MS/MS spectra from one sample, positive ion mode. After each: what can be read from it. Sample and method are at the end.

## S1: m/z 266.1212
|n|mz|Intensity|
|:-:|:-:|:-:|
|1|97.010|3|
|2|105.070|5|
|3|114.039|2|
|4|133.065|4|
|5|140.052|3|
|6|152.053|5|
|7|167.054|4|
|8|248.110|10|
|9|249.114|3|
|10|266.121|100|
Likely formula C14H19NO2S ([M+H]+, ion C14H20NO2S+). (p = 0.76). RT 2.7 min.

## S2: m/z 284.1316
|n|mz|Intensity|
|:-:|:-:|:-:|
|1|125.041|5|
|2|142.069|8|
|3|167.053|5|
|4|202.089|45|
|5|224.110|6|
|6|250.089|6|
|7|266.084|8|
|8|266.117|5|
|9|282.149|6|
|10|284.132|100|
Fragment formulas: 250.089 C13H16NO2S+, 224.110 C12H18NOS+, 202.089 C9H16NO2S+, 142.069 C7H12NS+. Likely formula C14H21NO3S ([M+H]+, ion C14H22NO3S+). (p = 0.81). RT 2.7 min.

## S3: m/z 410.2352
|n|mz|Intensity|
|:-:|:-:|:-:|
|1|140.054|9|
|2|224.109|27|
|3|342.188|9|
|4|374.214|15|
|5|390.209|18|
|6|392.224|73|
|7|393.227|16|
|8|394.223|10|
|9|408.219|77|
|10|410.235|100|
Main product ions: 392.224 C22H34NO3S+, 224.109 C12H18NOS+. Ion formula probably C22H36NO4S+. (p = 0.79). RT 2.8 min.

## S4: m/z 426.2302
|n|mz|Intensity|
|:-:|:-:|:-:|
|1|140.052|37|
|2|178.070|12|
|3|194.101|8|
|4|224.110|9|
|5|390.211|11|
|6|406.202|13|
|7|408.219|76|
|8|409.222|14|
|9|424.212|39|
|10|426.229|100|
Ion formula probably C22H36NO5S+. A better scan would help confirm this. (p = 0.70). RT 2.8 min.

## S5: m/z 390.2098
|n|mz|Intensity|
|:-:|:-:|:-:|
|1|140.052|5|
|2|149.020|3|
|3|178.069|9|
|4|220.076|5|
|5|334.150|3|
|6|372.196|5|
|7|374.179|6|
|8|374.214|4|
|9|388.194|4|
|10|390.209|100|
Ion formula probably C22H32NO3S+. A better scan would help confirm this. (p = 0.89). RT 2.8 min.

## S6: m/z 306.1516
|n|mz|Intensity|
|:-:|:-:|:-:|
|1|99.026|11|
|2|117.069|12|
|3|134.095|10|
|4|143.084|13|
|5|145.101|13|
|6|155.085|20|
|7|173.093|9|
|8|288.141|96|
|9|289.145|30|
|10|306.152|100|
Likely formula C17H23NO2S ([M+H]+, ion C17H24NO2S+). (p = 0.83). RT 2.8 min.

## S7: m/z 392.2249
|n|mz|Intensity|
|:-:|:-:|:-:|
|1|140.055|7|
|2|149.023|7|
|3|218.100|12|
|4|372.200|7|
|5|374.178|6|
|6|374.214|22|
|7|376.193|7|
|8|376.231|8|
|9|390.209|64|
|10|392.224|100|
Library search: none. Candidate ion formulas, none certain: C22H34NO3S+ 0.49. Precursor loses H2O to 374.214. RT 2.8 min.

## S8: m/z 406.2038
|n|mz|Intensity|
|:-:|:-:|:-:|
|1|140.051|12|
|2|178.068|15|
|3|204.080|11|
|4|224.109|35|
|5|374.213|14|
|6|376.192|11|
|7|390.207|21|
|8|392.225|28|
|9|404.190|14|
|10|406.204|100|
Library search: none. No confident formula. Precursor loses CH2O to 376.192. RT 2.8 min.

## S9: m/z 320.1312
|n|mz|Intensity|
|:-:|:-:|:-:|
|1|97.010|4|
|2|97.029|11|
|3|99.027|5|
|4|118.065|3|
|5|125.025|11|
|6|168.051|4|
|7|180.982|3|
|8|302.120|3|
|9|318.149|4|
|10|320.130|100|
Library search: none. No confident formula. Precursor loses H2O to 302.120. Low-mass fragments fit 118.065 C8H8N+, 97.029 C5H5O2+. RT 2.8 min.

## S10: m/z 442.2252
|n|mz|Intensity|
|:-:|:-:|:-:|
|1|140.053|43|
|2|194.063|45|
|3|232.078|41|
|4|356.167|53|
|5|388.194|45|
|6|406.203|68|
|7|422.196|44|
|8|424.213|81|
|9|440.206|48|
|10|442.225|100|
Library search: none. No confident formula. Precursor loses H2O to 424.213, 2 H2O to 406.203, 3 H2O to 388.194. RT 2.8 min.

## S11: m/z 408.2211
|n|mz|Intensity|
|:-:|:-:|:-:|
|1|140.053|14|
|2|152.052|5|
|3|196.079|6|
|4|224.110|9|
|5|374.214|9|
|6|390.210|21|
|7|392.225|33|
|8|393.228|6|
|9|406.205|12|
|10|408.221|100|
Ion formula probably C22H34NO4S+. RT 2.8 min.

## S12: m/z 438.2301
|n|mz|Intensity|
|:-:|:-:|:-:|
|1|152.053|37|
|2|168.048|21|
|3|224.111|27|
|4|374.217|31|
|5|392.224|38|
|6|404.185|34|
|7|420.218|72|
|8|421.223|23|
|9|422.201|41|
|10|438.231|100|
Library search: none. No confident formula. Precursor loses H2O to 420.218, CH2O2 to 392.224. RT 2.9 min.

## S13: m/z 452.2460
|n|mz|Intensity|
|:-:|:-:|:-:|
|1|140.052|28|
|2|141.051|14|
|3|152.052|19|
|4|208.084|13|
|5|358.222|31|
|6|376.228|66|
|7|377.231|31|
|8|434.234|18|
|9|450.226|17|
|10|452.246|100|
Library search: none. No confident formula. Precursor loses H2O to 434.234. RT 2.9 min.

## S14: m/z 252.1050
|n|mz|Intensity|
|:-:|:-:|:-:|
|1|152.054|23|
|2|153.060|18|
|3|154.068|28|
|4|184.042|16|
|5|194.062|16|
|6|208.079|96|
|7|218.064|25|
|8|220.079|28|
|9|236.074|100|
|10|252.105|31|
Ion formula probably C13H18NO2S+. (p = 0.63). RT 3.0 min.

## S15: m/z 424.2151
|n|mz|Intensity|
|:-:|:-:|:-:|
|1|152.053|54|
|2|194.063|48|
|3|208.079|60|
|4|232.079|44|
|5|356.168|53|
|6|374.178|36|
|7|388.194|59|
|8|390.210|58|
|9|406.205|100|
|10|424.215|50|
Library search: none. Candidate ion formulas, none certain: C22H34NO5S+ 0.83. The first would be C22H33NO5S as [M+H]+. Precursor loses H2O to 406.205, 2 H2O to 388.194. RT 3.0 min.

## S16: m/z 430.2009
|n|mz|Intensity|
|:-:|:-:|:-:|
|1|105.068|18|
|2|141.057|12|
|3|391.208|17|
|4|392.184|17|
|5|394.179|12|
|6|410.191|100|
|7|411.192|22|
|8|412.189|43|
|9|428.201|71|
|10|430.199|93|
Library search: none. No confident formula. Precursor loses H2O to 412.189, 2 H2O to 394.179. RT 3.0 min.

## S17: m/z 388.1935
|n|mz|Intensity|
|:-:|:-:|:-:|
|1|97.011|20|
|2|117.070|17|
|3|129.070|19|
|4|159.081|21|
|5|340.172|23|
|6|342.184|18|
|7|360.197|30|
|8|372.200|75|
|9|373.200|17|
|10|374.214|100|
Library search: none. No confident formula. Precursor loses CO to 360.197. Low-mass fragments fit 129.070 C10H9+, 117.070 C9H9+. RT 3.0 min.

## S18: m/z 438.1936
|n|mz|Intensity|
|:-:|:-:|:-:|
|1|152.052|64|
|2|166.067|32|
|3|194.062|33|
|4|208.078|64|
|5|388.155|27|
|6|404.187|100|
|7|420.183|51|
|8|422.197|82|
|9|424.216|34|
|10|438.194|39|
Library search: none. Candidate ion formulas, none certain: C22H32NO6S+ 0.18. Precursor loses H2O to 420.183. RT 3.0 min.

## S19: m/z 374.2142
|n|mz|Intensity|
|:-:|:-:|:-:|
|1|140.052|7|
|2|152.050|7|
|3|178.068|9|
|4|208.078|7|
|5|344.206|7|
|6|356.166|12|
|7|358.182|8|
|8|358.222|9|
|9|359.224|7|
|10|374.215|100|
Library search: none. No confident formula. RT 3.0 min.

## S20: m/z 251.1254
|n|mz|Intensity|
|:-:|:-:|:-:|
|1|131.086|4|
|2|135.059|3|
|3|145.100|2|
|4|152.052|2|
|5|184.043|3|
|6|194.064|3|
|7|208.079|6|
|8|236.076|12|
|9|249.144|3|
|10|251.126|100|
Ion formula probably C12H20NaO4+. A better scan would help confirm this. RT 3.0 min.

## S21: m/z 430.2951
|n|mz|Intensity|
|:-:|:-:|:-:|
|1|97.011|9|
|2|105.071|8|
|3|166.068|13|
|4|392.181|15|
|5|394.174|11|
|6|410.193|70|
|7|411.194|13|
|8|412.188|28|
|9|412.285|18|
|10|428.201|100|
Ion formula probably C26H40NO4+. A better scan would help confirm this. Much of the strong signal is not assigned to this ion. RT 3.0 min.

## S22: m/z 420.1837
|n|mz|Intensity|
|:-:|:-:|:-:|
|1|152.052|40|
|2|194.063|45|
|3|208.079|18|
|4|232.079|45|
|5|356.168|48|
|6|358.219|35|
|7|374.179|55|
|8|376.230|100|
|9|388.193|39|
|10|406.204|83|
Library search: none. No confident formula. Precursor loses CH2O2 to 374.179, CH2O2 + H2O to 356.168. RT 3.1 min.

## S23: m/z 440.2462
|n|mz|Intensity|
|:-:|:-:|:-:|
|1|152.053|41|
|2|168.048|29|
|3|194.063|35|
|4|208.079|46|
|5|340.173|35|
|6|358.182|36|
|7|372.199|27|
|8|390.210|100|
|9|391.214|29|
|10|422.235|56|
Ion formula probably C23H38NO5S+. (p = 0.63). RT 3.1 min.

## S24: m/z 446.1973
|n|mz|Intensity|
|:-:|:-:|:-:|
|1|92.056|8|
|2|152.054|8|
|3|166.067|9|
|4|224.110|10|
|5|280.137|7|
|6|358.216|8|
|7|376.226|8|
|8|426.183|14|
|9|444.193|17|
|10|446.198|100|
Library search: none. No confident formula. RT 3.1 min.

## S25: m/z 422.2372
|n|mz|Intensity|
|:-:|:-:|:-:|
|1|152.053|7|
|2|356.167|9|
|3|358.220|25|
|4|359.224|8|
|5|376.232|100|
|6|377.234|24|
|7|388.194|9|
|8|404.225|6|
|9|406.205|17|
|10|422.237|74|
Fragments: 376.232 C22H34NO2S+, 358.220 C22H32NOS+. Ion formula probably C23H36NO4S+. (p = 0.87). RT 3.1 min.

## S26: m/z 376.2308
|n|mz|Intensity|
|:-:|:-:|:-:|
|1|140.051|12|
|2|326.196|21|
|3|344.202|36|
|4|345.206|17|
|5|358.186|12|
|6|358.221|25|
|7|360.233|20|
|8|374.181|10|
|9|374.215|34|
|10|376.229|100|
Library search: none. No confident formula. Precursor loses H2O to 358.221, CH4O to 344.202. RT 3.1 min.

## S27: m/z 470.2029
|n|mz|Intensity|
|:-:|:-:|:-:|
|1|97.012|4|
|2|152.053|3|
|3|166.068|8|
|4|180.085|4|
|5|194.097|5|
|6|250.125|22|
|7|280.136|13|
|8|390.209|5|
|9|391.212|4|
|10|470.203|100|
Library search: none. Candidate ion formulas, none certain: C26H32NO5S+ 0.13. RT 3.1 min.

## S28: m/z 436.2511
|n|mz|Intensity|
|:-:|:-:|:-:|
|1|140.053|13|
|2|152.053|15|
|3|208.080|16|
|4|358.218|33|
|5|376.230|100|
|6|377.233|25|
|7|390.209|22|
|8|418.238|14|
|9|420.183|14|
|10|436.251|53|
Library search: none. Candidate ion formulas, none certain: C24H38NO4S+ 0.81. Under C24H38NO4S+: fragments: 390.209 C22H32NO3S+, 376.230 C22H34NO2S+. Precursor loses H2O to 418.238, C2H6O to 390.209, C2H4O2 to 376.230. RT 3.1 min.

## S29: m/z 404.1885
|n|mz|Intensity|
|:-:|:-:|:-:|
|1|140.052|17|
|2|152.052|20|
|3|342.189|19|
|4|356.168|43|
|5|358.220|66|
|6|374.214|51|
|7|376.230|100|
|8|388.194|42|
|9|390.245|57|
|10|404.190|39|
Ion formula probably C22H30NO4S+. A better scan would help confirm this. Much of the strong signal is not assigned to this ion. RT 3.1 min.

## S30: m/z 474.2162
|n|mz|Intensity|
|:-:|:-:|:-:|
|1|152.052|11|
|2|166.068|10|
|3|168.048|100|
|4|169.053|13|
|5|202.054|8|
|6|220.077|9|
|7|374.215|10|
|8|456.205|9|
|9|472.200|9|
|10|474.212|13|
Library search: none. Candidate ion formulas, none certain: C22H36NO8S+ 0.64. RT 3.2 min.

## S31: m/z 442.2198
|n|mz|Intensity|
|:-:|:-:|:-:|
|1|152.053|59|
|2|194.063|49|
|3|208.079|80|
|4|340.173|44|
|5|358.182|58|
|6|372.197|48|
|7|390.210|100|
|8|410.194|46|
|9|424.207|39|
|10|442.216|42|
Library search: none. No confident formula. Precursor loses H2O to 424.207, CH4O to 410.194. RT 3.2 min.

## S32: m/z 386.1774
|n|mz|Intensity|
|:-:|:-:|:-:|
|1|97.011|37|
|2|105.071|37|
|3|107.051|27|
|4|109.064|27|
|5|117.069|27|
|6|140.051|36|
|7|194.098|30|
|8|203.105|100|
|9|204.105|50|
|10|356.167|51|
Ion formula probably C22H28NO3S+. Another ion of the same compound would help confirm this. RT 3.2 min.

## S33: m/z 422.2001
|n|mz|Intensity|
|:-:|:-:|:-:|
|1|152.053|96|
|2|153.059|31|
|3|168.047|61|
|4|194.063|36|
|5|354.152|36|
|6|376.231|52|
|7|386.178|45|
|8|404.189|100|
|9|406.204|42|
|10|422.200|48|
Ion formula probably C22H32NO5S+. Another ion of the same compound would help confirm this. (p = 0.66). RT 3.3 min.

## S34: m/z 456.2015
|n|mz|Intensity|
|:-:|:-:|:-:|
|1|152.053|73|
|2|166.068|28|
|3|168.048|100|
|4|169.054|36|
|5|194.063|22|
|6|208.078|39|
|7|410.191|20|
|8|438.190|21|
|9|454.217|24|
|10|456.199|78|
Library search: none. No confident formula. Precursor loses H2O to 438.190. RT 3.3 min.

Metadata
Organism: Cyanobacteria
MS platform: maXis
Title: Cyanobacteria Plate 32 33 34
Keywords: cyanobacterial extracts
